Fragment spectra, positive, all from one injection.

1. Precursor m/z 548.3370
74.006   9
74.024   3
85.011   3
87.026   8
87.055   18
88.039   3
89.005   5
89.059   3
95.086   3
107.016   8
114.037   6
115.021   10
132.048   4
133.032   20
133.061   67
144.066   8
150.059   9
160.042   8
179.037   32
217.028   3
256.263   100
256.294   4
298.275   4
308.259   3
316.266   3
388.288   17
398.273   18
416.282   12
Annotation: Best ion formula, uncertain: C26H50N3O7S+. Elutes at 10.2 min.
Assigned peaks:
- 416.282: C22H42NO4S+
- 398.273: C22H40NO3S+
- 388.288: C21H42NO3S+
- 298.275: C18H36NO2+
- 256.263: C16H34NO+
- 179.037: C6H11O4S+
- 160.042: C6H10NO2S+
- 150.059: C5H12NO2S+
- 144.066: C6H10NO3+
- 133.061: C4H9N2O3+
- 133.032: C5H9O2S+
- 115.021: C5H7OS+
- 114.037: C5H8NS+
- 107.016: C3H7O2S+
- 89.005: C3H5OS+
- 87.055: C3H7N2O+
- 87.026: C4H7S+
- 74.006: C2H4NS+

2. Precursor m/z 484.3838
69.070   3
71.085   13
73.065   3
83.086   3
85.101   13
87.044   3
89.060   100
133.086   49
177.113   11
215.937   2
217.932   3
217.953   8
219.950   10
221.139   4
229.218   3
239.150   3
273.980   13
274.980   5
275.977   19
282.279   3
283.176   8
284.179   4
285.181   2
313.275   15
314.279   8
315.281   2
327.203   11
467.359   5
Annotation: [M+NH4]+ of C24H50O8; a weak lead is CCCCCCCCCCOCCOCCOCCOCCOCCOCCOCCO or something close to it. Class: Organooxygen compounds. Elutes at 10.2 min.
Assigned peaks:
- 467.359: C24H51O8+
- 177.113: C8H17O4+
- 89.060: C4H9O2+
- 85.101: C6H13+
- 71.085: C5H11+
Ranked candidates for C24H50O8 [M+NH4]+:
- CCCCCCCCCCOCCOCCOCCOCCOCCOCCOCCO (0.62)
- other (0.38)

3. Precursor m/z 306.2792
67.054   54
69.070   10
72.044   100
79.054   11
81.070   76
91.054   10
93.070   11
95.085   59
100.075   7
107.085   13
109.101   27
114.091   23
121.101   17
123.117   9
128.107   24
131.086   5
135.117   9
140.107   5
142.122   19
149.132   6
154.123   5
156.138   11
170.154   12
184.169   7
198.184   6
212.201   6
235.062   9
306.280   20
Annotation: Probably FA 18:3 amide of dimethylamine, C20H35NO, as [M+H]+. Elutes at 10.1 min.
Assigned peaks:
- 306.280: C20H36NO+ (precursor)
- 212.201: C13H26NO+
- 184.169: C11H22NO+
- 170.154: C10H20NO+
- 156.138: C9H18NO+
- 154.123: C9H16NO+
- 149.132: C11H17+
- 142.122: C8H16NO+
- 140.107: C8H14NO+
- 135.117: C10H15+
- 131.086: C10H11+
- 128.107: C7H14NO+
- 123.117: C9H15+
- 121.101: C9H13+
- 114.091: C6H12NO+
- 109.101: C8H13+
- 107.085: C8H11+
- 100.075: C5H10NO+
- 95.085: C7H11+
- 93.070: C7H9+
- 91.054: C7H7+
- 81.070: C6H9+
- 79.054: C6H7+
- 72.044: C3H6NO+
- 69.070: C5H9+
- 67.054: C5H7+

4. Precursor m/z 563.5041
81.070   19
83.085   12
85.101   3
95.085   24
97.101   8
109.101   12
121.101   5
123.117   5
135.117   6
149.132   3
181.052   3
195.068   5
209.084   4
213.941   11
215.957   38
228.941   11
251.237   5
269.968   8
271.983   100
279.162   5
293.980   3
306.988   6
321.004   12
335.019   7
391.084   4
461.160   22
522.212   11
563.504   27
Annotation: Best ion formula, uncertain: C36H67O4+. Much of the strong signal is not assigned to this ion. Elutes at 10.1 min.

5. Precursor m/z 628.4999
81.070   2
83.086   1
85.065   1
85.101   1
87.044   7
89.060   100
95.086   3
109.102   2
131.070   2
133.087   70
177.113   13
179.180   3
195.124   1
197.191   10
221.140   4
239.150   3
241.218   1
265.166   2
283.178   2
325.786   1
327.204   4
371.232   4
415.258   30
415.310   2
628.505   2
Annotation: [M+NH4]+ of C32H66O10; a weak lead is CCCCCCCCCCCCCCOCCOCCOCCOCCOCCOCCOCCOCCOCCO or something close to it. Class: Organooxygen compounds. Elutes at 10.1 min.
Assigned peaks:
- 628.505: C32H70NO10+ (precursor)
- 89.060: C4H9O2+
- 87.044: C4H7O2+
Ranked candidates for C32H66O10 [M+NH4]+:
- CCCCCCCCCCCCCCOCCOCCOCCOCCOCCOCCOCCOCCOCCO (0.64)
- other (0.36)

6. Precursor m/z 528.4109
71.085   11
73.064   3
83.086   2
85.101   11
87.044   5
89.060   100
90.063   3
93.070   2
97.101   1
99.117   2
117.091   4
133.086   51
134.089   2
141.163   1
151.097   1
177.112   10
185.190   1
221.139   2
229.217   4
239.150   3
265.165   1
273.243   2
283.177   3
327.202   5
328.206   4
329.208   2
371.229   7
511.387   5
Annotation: [M+NH4]+ of C26H54O9; probably CCCCCCCCCCOCCOCCOCCOCCOCCOCCOCCOCCO or a near isomer. Class: Organooxygen compounds. Elutes at 10.2 min.
Assigned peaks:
- 327.202: C14H31O8+
- 177.112: C8H17O4+
- 117.091: C6H13O2+
- 89.060: C4H9O2+
- 87.044: C4H7O2+
- 85.101: C6H13+
- 71.085: C5H11+
Ranked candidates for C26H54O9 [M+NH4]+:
- CCCCCCCCCCOCCOCCOCCOCCOCCOCCOCCOCCO (0.70)
- other (0.30)

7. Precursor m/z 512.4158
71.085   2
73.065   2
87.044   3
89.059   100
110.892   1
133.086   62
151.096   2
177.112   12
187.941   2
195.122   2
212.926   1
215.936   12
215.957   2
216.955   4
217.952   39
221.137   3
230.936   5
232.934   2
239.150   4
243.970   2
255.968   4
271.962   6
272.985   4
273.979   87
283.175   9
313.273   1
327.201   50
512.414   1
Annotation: C26H58NO8+; most likely C26H54O8 as [M+NH4]+. No structure assigned. Class: Organooxygen compounds. Elutes at 10.2 min.
Assigned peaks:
- 512.414: C26H58NO8+ (precursor)
- 327.201: C14H31O8+
- 283.175: C12H27O7+
- 177.112: C8H17O4+
- 89.059: C4H9O2+
Ranked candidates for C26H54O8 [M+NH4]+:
- Dodecylheptaglycol, CCCCCCCCCCCCOCCOCCOCCOCCOCCOCCOCCO (0.30)
- CCCCCCCCCCC(C)OCCOCCOCCOCCOCCOCCOCCO (in silico) (0.05)
- other (0.65)

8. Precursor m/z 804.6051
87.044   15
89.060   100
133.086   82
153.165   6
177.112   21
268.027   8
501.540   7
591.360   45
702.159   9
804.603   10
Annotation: Best ion formula, uncertain: C40H86NO14+. Class: Organooxygen compounds. Elutes at 10.3 min.
Assigned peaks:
- 804.603: C40H86NO14+ (precursor)
- 591.360: C26H55O14+
- 177.112: C8H17O4+
- 89.060: C4H9O2+
- 87.044: C4H7O2+
Ranked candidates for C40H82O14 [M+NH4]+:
- CCCCCCCCCCCCCCOCCOCCOCCOCCOCCOCCOCCOCCOCCOCCOCCOCCOCCO (0.42)
- other (0.58)

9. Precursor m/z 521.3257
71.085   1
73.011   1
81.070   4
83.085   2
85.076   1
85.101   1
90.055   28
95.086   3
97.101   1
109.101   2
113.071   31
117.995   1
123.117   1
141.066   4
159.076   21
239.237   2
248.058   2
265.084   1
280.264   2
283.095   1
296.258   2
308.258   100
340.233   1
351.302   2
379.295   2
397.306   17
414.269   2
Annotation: C25H49N2O7S+; most likely C25H48N2O7S as [M+H]+. No structure assigned. This scan alone may not settle the call. Elutes at 10.2 min.
Assigned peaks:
- 397.306: C22H41N2O4+
- 308.258: C19H34NO2+
- 159.076: C6H11N2O3+
- 141.066: C6H9N2O2+
- 113.071: C5H9N2O+
- 90.055: C3H8NO2+
Ranked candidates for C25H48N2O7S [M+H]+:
- CCCCCCCCCCCCCCCC(=O)NC(CSCC(O)CO)C(=O)NC(CO)C(=O)O (0.30)
- CCCCCCCCCCCCCCCC(=O)OC(CO)CSCC(N)C(=O)NC(CO)C(=O)O (0.04)
- CCCCCCCCCCCCCCCC(=O)OCC(O)CSCC(N)C(=O)NC(CO)C(=O)O (0.04)
- other (0.62)

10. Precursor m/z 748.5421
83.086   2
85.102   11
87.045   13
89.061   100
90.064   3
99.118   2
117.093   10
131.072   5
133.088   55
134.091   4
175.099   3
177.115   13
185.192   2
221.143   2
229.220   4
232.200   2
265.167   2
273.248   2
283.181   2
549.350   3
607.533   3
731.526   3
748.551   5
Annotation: Best ion formula, uncertain: C36H78NO14+. This scan alone may not settle the call. Elutes at 10.2 min.

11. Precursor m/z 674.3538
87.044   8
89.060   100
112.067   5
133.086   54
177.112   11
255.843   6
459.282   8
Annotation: Small ions: 89.060 C4H9O2+, 87.044 C4H7O2+. Formula candidates: C36H52NO11+ (score 0.44, explains 85%). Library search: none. Elutes at 10.2 min.

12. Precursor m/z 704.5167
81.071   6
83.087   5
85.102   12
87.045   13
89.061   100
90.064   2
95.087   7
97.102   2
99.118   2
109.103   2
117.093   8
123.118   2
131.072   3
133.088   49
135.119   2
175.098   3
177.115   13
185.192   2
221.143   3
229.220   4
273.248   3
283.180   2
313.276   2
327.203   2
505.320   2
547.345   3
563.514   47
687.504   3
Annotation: Best ion formula, uncertain: C34H74NO13+. This scan alone may not settle the call. Elutes at 10.2 min.

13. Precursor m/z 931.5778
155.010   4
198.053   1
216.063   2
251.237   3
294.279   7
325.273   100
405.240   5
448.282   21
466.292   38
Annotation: Best ion formula, uncertain: C44H89N2O14P2+. Class: Glycerophospholipids. Elutes at 10.1 min.
Assigned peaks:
- 466.292: C22H45NO7P+
- 448.282: C22H43NO6P+
- 405.240: C20H38O6P+
- 325.273: C20H37O3+
- 294.279: C19H36NO+

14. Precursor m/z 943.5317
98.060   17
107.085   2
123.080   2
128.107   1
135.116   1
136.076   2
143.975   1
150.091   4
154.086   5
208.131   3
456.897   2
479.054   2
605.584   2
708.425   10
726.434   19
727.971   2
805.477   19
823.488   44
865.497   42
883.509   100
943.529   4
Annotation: Neutral losses: C2H4O2 to 883.509. Small ions: 154.086 C8H12NO2+. No confident formula. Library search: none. Elutes at 10.3 min.

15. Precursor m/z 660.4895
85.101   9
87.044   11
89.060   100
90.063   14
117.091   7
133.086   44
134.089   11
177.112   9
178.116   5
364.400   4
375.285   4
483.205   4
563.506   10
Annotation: [M+NH4]+ of C32H66O12; a weak lead is CCCCCCCCCCOCCOCCOCCOCCOCCOCCOCCOCCOCCOCCOCCO or something close to it. Elutes at 10.2 min.
Assigned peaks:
- 177.112: C8H17O4+
- 117.091: C6H13O2+
- 89.060: C4H9O2+
- 87.044: C4H7O2+
- 85.101: C6H13+
Ranked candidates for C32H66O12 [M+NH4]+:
- CCCCCCCCCCOCCOCCOCCOCCOCCOCCOCCOCCOCCOCCOCCO (0.43)
- other (0.57)

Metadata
Sample origin: Burkholderia
Acquired on: Orbitrap ID-X
This injection: extract: methanol pellet extraction; method: Orbitrap ID-X LC-MS/MS
Dataset: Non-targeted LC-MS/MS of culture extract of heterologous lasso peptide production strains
